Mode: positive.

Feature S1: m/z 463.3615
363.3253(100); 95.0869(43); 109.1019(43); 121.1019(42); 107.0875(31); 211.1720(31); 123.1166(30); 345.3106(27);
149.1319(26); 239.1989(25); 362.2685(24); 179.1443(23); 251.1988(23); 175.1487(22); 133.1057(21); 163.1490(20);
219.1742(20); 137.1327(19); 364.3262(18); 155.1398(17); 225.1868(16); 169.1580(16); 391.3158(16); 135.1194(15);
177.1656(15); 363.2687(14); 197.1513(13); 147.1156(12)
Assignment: Ion formula probably C28H48NO4+. The selected precursor is its M+1 isotope peak. RT = 5.0 min

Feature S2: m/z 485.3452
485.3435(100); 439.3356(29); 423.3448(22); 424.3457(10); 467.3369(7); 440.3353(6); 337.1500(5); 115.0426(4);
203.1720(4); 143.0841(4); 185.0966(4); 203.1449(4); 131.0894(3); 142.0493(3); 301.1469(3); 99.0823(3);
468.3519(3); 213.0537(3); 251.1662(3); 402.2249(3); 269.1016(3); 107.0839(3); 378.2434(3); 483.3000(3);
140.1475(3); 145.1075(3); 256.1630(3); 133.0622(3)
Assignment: Mass differences fit H2O to 467.3369. Fragments with one fitting formula: 142.0493 C6H8NO3+. RT = 5.0 min

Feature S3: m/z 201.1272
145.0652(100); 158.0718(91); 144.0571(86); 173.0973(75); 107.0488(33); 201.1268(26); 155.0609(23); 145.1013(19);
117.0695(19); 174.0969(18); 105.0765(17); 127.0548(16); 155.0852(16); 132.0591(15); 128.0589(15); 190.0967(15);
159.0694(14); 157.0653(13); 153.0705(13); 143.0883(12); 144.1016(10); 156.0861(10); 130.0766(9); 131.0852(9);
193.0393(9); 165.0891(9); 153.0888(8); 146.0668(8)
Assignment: The ion is C14H17O+. A better scan would help confirm this. RT = 5.1 min.
Peaks: 201.1268 C14H17O+ precursor; 173.0973 C12H13O+ (C2H4 lost); 157.0653 C11H9O+ (C3H8 lost); 155.0852 C12H11+ (C2H6O lost); 153.0705 C12H9+ (C2H8O lost); 145.1013 C11H13+ (C3H4O lost); 145.0652 C10H9O+ (C4H8 lost); 144.0571 C10H8O+•; 131.0852 C10H11+ (C4H6O lost); 127.0548 C10H7+ (C4H10O lost); 117.0695 C9H9+ (C5H8O lost); 107.0488 C7H7O+ (C7H10 lost)

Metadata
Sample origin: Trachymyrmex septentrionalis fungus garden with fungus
Instrument: maXis
Study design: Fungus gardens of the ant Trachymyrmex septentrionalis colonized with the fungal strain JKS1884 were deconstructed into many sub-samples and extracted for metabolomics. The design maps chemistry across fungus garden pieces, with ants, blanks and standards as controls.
Strain: JKS1884
Material: fungus garden
Method: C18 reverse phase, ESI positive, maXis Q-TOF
Extract: dichloromethane-methanol 2:1
Title: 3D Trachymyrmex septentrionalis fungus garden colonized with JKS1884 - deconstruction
